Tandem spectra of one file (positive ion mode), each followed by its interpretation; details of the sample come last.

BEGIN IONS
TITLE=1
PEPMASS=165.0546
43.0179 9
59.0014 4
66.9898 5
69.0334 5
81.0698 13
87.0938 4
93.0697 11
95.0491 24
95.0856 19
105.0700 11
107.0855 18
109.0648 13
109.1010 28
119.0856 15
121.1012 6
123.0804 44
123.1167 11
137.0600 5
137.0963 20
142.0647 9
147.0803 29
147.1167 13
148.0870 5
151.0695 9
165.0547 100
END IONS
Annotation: Composition C9H9O3+; not identified further. A better scan would help confirm this. Eluted at 9.1 min.

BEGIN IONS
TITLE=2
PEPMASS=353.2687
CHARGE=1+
57.0699 6 C4H9+
67.0542 14 C5H7+
69.0699 28 C5H9+
71.0855 7 C5H11+
75.0553 17
81.0699 21 C6H9+
83.0855 18 C6H11+
93.0699 11 C7H9+
95.0855 28 C7H11+
97.1012 7 C7H13+
107.0855 13 C8H11+
109.1011 17 C8H13+
111.0805 6 C7H11O+
121.1013 16 C9H13+
123.1169 10 C9H15+
135.1171 16 C10H15+
137.1327 6 C10H17+
149.1327 7 C11H17+
153.1275 56 C10H17O+
202.0777 66
203.0825 10
233.2263 9 C17H29+
243.2108 7 C18H27+
251.2372 16 C17H31O+
261.2214 20 C18H29O+
279.2318 35 C18H31O2+
295.1528 6
353.2689 100 C21H37O4+ precursor
END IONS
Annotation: Composition C21H37O4+; not identified further. (p = 1.00). Eluted at 9.2 min.

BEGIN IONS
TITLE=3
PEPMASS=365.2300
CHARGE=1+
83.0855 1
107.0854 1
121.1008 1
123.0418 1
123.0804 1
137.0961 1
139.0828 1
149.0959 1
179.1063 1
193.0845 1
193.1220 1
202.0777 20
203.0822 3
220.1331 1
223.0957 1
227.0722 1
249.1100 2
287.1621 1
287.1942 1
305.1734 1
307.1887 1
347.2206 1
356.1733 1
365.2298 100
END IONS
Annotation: Best ion formula, uncertain: C19H34NaO5+. This ion alone may not settle the call. Eluted at 9.2 min.

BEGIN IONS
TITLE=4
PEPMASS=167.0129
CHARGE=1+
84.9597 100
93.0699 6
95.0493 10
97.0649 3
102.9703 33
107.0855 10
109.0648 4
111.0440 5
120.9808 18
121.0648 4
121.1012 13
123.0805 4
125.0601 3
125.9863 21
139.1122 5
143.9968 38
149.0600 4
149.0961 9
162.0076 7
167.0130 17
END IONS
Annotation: Likely inorganic or metal-containing ion. (p = 0.80). Eluted at 9.1 min.

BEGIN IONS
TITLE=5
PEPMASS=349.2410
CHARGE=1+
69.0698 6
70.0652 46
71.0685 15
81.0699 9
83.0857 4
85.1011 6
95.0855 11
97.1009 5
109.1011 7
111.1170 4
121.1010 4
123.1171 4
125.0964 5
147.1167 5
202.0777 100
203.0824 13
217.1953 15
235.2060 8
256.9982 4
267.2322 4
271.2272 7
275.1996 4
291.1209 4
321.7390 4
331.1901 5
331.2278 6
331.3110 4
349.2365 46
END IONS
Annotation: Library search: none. Formula: undetermined. Low-mass fragments fit 109.1011 C8H13+, 95.0855 C7H11+, 85.1011 C6H13+, 81.0699 C6H9+, 70.0652 C4H8N+, 69.0698 C5H9+. Eluted at 9.2 min.

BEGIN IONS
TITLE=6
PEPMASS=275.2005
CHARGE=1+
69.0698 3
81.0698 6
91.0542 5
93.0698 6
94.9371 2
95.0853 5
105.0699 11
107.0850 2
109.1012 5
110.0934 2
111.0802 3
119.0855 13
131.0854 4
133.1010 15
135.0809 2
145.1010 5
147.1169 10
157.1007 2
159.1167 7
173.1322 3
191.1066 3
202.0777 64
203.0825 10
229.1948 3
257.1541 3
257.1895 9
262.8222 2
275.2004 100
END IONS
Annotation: Ion C18H27O2+, likely [M+H]+ of C18H26O2; structure open. Eluted at 9.0 min.

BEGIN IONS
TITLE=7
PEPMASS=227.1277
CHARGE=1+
67.0542 5 C5H7+
69.0699 13 C5H9+
81.0700 8 C6H9+
83.0856 8 C6H11+
90.9766 5
93.0699 7 C7H9+
95.0856 9 C7H11+
97.1011 15 C7H13+
107.0856 10 C8H11+
109.0648 7 C7H9O+
109.1011 16 C8H13+
121.1014 10 C9H13+
123.0807 16 C8H11O+
125.0961 21 C8H13O+
135.0808 6 C9H11O+
149.0961 10 C10H13O+
149.1325 7 C11H17+
151.1484 9
163.1119 5 C11H15O+
167.1066 6 C10H15O2+
169.0856 14 C9H13O3+
189.1122 13 C9H17O4+
191.1796 6
202.0777 86
203.0818 13
203.8966 4
209.1541 5
227.1279 100 C12H19O4+ precursor
END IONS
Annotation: Ion C12H19O4+, likely [M+H]+ of C12H18O4; structure open. (p = 0.82). Eluted at 9.0 min.
Chance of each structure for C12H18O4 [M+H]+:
  C#CCOC(=O)CCCCCCCC(=O)O (in silico): 0.10
  none of these: 0.90

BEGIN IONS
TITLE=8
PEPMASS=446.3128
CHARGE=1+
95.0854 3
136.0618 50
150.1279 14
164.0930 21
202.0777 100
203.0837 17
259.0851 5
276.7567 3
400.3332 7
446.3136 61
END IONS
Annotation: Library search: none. Ranked ion formulas (unconfirmed): C24H40N5O3+ 0.19. Low-mass fragments fit 164.0930 C7H10N5+, 150.1279 C10H16N+, 136.0618 C5H6N5+. Eluted at 9.1 min.

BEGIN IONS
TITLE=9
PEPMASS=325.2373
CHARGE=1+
57.0335 10 C3H5O+
67.0542 12 C5H7+
69.0698 10 C5H9+
71.0854 15 C5H11+
81.0698 28 C6H9+
83.0855 9 C6H11+
85.1010 9 C6H13+
93.0698 10 C7H9+
95.0855 48 C7H11+
99.0805 23 C6H11O+
107.0853 13 C8H11+
109.1011 31 C8H13+
113.0960 16 C7H13O+
121.1013 19 C9H13+
123.0802 9 C8H11O+
123.1170 13 C9H15+
125.0961 12 C8H13O+
127.1119 15 C8H15O+
135.1168 14 C10H15+
141.0911 38 C8H13O2+
141.1272 21 C9H17O+
155.1067 36 C9H15O2+
202.0777 99
203.0826 15
223.2055 29 C15H27O+
251.2005 31 C16H27O2+
294.2784 17
325.2370 100 C19H33O4+ precursor
END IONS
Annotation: Best ion formula, uncertain: C19H33O4+. (p = 0.74). Eluted at 9.1 min.

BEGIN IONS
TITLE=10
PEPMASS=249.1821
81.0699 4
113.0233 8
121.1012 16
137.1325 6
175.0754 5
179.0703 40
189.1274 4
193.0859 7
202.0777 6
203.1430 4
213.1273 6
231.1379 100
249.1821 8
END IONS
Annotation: Best ion formula, uncertain: C14H26NaO2+. A better scan would help confirm this. Some main peaks are unassigned, so the spectrum may be mixed. Eluted at 9.1 min.

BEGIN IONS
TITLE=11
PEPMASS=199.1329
55.0542 4 C4H7+
57.0699 6 C4H9+
69.0698 4
74.0964 100
79.0543 8 C6H7+
81.0699 6 C6H9+
83.0856 5 C6H11+
93.0699 9 C7H9+
97.0285 12 C5H5O2+
100.0757 34
107.0854 5 C8H11+
111.0440 7 C6H7O2+
113.0598 6 C6H9O2+
121.0647 10 C8H9O+
121.1013 21 C9H13+
125.0025 7
125.0597 6 C7H9O2+
131.0858 16 C10H11+
139.1121 4 C9H15O+
149.0961 39 C10H13O+
153.0913 6 C9H13O2+
158.0029 8
167.1066 19 C10H15O2+
171.1167 4
176.0136 6
181.0855 5
181.1224 52 C11H17O2+
199.1324 7 C11H19O3+ precursor
END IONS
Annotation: Ion C11H19O3+, likely [M+H]+ of C11H18O3; structure open. (p = 0.80). Eluted at 9.0 min.

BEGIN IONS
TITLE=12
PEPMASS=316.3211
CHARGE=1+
57.0699 3 C4H9+
70.0653 1 C4H8N+
71.0855 3 C5H11+
74.0602 2 C3H8NO+
85.1012 4 C6H13+
88.0756 7 C4H10NO+
106.0863 12 C4H12NO2+
116.0707 1
134.0816 1
176.0919 1
202.0777 15
203.0842 3
203.1793 1
256.2635 8 C16H34NO+
267.1444 1
298.2741 1
316.3210 100 C19H42NO2+ precursor
END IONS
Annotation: Ion C19H42NO2+, likely [M+H]+ of C19H41NO2; structure open. A better scan would help confirm this. (p = 0.73). Eluted at 9.0 min.
Chance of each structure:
  Methyl stearate, CCCCCCCCCCCCCCCCCC(=O)OC as [M+NH4]+: 0.19
  2-[2-hydroxyethyl(pentadecyl)amino]ethanol, CCCCCCCCCCCCCCCN(CCO)CCO as [M+H]+: 0.18
  FA 19:0, CCCCCCCCCCCCCCCCCCC(=O)O as [M+NH4]+: 0.15
  none of these: 0.48

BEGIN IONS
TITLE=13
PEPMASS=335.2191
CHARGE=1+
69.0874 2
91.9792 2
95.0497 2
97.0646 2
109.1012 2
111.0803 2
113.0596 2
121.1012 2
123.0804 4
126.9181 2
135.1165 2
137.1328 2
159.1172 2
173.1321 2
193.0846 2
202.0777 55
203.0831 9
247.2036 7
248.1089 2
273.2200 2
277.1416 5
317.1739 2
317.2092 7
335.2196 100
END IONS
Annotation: Best ion formula, uncertain: C18H32NaO4+. This ion alone may not settle the call. Eluted at 9.0 min.

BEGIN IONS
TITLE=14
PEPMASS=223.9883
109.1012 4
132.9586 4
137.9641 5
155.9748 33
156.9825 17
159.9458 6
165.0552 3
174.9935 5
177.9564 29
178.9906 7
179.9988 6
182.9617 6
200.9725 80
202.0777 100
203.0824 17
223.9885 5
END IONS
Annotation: Likely metal adduct ion. (p = 0.80). Eluted at 9.1 min.

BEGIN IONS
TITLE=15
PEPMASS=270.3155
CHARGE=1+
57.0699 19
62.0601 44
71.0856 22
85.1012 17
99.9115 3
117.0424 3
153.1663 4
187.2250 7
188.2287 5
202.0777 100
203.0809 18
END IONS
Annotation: Composition C18H40N+; not identified further. Some main peaks are unassigned, so the spectrum may be mixed. Eluted at 9.3 min.

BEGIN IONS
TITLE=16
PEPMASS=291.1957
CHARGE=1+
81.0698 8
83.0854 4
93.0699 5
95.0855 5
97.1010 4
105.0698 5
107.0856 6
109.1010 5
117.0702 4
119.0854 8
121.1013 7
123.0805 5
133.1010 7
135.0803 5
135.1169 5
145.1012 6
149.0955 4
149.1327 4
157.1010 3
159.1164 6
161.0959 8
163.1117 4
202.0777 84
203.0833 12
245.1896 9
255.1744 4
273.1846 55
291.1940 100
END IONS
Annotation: Composition C18H27O3+; not identified further. Eluted at 9.2 min.

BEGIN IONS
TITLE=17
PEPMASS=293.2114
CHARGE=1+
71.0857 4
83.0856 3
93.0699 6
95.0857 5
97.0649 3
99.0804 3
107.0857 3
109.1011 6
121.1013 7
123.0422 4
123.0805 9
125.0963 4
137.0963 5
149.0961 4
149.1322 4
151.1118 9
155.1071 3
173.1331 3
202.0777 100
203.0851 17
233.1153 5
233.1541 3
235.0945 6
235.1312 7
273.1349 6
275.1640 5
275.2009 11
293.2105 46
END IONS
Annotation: Composition C18H29O3+; not identified further. Eluted at 9.1 min.

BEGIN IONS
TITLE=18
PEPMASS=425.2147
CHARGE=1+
73.0344 3
95.0857 6 C7H11+
97.0648 7 C6H9O+
123.0416 20 C5H8NaO2+
137.0576 7 C6H10NaO2+
179.1045 6 C9H16NaO2+
181.0836 6 C8H14NaO3+
202.0777 100
203.0830 17
210.1970 4
223.0943 7 C10H16NaO4+
237.1096 6 C11H18NaO4+
253.1055 3
253.1399 5
266.7143 3
267.1201 5 C12H20NaO5+
295.1522 9 C14H24NaO5+
330.1772 3
367.2112 3
425.2147 37 C20H34NaO8+ precursor
END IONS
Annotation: Best ion formula, uncertain: C20H34NaO8+. This spectrum alone may not be enough to confirm it. (p = 0.66). Eluted at 9.0 min.

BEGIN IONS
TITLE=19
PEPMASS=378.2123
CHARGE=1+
57.0334 6 C3H5O+
69.0700 3
71.0491 5 C4H7O+
85.0648 4 C5H9O+
97.0649 8 C6H9O+
99.0439 7 C5H7O2+
101.0597 3
113.0598 5 C6H9O2+
115.0755 5 C6H11O2+
123.0806 3
141.0912 4 C8H13O2+
142.0981 3
202.0777 100
203.0843 14
303.1153 3
332.2589 5
346.2383 5
360.2529 6
END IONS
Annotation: Best ion formula, uncertain: C17H32NO8+. (p = 0.59). Eluted at 9.3 min.
Chance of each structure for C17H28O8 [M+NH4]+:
  C(OCC(COCC1CO1)(COCC1CO1)COCC1CO1)C1CO1: 0.19
  none of these: 0.81

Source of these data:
Listed for the study as a whole: Synechococcus, environmental samples
MS platform: Orbitrap Exploris 480
Preparation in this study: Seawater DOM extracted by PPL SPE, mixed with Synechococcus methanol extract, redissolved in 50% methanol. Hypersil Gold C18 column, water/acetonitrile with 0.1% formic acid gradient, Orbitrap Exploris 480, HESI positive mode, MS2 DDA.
Run details: method: Pos mode, MS2, Orbitrap Exploris 480, C18; material: algal extract only
Data set: DOM Interlab Ring Trial LCMS - Lab 26
MassIVE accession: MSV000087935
